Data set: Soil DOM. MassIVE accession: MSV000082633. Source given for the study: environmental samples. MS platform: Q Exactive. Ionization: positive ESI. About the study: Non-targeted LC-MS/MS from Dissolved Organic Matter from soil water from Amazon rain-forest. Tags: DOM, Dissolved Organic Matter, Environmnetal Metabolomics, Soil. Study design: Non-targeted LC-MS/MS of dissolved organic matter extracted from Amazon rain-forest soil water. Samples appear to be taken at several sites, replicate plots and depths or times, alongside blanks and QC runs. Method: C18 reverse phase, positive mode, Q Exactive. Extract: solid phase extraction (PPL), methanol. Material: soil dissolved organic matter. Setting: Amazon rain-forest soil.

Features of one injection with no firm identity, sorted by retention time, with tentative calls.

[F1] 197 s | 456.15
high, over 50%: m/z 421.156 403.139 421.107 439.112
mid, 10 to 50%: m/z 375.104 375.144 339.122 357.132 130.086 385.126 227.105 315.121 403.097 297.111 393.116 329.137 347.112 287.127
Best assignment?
Low-mass fragments fit 130.086 C6H12NO2+. Formula: undetermined. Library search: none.

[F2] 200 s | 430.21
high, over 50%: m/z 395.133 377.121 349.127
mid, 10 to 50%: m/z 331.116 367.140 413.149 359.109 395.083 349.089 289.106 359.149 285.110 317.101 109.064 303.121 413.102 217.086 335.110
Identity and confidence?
Low-mass fragments fit 109.064 C7H9O+. Formula: undetermined. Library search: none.

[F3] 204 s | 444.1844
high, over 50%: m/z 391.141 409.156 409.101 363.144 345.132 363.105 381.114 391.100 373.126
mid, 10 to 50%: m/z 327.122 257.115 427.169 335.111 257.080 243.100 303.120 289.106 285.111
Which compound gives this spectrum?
Formula: undetermined. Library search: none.

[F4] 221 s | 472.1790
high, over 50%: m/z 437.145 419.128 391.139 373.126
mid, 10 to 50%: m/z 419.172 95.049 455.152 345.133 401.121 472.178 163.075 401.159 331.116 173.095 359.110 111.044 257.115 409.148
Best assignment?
Low-mass fragments fit 111.044 C6H7O2+, 95.049 C6H7O+. Formula: undetermined. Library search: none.

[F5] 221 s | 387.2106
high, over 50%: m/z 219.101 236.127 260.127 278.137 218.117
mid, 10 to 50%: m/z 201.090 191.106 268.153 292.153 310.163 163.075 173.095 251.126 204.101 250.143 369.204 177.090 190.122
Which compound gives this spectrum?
Formula: undetermined. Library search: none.

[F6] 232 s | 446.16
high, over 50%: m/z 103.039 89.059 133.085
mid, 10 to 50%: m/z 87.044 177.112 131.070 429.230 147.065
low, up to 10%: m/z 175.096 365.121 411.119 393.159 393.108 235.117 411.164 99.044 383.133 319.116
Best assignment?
Low-mass fragments fit 147.065 C6H11O4+, 133.085 C6H13O3+, 131.070 C6H11O3+, 103.039 C4H7O3+, 89.059 C4H9O2+, 87.044 C4H7O2+. Possible markers: 133.085 (polyethylene glycol unit), 89.059 (polyethylene glycol unit). Formula: undetermined. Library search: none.

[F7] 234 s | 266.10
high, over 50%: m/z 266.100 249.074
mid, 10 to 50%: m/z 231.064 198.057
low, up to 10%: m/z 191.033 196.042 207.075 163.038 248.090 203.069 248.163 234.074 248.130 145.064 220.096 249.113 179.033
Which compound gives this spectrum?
Formula: undetermined. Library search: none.

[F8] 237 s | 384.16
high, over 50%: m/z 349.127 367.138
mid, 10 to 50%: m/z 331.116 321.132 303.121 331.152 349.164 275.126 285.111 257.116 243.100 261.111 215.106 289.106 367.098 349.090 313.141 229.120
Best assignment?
Likely calcium adduct ion: CaC13H32N2O6S+. Confidence 0.72.

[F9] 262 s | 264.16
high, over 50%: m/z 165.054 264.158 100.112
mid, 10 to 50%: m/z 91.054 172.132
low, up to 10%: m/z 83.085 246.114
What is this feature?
Low-mass fragments fit 172.132 C9H18NO2+, 100.112 C6H14N+, 91.054 C7H7+. Possible markers: 91.054 (benzyl or tropylium). Formula: undetermined. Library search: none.

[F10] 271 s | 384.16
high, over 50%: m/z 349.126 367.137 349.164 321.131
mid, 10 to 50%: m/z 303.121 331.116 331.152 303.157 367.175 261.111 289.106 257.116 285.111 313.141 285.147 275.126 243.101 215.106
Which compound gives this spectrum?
Likely calcium adduct ion: CaC13H32N2O6S+. Confidence 0.72.

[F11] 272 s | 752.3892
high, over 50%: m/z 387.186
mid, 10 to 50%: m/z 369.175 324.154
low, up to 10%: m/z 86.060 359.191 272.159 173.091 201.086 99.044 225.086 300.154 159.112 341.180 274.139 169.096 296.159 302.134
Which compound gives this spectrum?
Low-mass fragments fit 173.091 C7H13N2O3+, 86.060 C4H8NO+. Formula: undetermined. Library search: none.

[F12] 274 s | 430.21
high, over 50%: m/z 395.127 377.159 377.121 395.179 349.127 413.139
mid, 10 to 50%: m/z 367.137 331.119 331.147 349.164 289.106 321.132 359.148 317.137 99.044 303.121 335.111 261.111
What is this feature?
Low-mass fragments fit 99.044 C5H7O2+. Formula: undetermined. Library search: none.

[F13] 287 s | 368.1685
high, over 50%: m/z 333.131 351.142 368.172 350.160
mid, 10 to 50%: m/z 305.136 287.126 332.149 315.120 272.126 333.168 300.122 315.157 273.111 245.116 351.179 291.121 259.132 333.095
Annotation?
Formula: undetermined. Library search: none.

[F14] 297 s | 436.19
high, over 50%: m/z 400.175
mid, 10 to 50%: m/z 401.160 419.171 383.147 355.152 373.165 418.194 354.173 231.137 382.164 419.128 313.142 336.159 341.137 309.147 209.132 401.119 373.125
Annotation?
Formula: undetermined. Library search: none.

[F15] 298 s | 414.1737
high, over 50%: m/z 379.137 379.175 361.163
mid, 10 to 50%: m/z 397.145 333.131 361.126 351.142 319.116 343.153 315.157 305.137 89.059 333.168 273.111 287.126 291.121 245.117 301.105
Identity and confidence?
Low-mass fragments fit 89.059 C4H9O2+. Possible markers: 89.059 (polyethylene glycol unit). Formula: undetermined. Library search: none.

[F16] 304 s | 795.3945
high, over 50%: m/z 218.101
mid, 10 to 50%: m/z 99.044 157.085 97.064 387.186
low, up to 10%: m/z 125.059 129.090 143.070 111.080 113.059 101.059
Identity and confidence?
Low-mass fragments fit 157.085 C8H13O3+, 143.070 C7H11O3+, 129.090 C7H13O2+, 125.059 C7H9O2+, 99.044 C5H7O2+, 97.064 C6H9O+. Formula: undetermined. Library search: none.

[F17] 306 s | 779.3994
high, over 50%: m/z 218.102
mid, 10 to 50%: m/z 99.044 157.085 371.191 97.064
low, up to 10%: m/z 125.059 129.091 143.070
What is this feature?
Low-mass fragments fit 157.085 C8H13O3+, 143.070 C7H11O3+, 129.091 C7H13O2+, 125.059 C7H9O2+, 99.044 C5H7O2+, 97.064 C6H9O+. Formula: undetermined. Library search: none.

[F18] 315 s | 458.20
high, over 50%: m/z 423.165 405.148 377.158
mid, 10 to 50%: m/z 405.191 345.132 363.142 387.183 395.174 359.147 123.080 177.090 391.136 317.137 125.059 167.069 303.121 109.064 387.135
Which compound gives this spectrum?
Low-mass fragments fit 125.059 C7H9O2+, 123.080 C8H11O+, 109.064 C7H9O+. Formula: undetermined. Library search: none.

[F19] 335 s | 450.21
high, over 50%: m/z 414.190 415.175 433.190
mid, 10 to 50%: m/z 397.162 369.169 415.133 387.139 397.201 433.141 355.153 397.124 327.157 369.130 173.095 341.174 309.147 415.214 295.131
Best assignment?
Formula: undetermined. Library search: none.

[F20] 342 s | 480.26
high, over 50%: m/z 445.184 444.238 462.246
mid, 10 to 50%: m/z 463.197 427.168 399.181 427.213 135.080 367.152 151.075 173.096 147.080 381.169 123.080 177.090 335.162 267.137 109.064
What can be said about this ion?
Low-mass fragments fit 151.075 C9H11O2+, 135.080 C9H11O+, 123.080 C8H11O+, 109.064 C7H9O+. Formula: undetermined. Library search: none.

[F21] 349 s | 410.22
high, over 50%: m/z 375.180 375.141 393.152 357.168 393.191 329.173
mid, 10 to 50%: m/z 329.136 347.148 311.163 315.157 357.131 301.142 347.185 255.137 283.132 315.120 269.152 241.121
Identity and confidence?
Formula: undetermined. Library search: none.

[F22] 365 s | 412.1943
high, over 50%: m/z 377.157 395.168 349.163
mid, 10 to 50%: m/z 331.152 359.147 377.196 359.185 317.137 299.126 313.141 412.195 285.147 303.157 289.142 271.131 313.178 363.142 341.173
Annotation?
Formula: undetermined. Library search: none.

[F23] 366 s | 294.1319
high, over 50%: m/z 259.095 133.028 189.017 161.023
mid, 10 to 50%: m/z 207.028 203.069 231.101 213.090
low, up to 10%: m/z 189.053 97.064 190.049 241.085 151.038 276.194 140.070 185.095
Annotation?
Low-mass fragments fit 97.064 C6H9O+. Formula: undetermined. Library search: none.

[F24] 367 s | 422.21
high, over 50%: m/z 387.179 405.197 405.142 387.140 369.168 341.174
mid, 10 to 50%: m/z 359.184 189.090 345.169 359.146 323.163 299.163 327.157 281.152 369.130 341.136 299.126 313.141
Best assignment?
Formula: undetermined. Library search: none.

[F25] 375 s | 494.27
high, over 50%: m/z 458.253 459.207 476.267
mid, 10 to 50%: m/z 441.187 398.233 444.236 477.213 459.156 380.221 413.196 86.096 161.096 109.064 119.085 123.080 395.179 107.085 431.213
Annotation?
Low-mass fragments fit 123.080 C8H11O+, 119.085 C9H11+, 109.064 C7H9O+, 107.085 C8H11+, 86.096 C5H12N+. Possible markers: 86.096 (leucine or isoleucine immonium). Formula: undetermined. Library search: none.
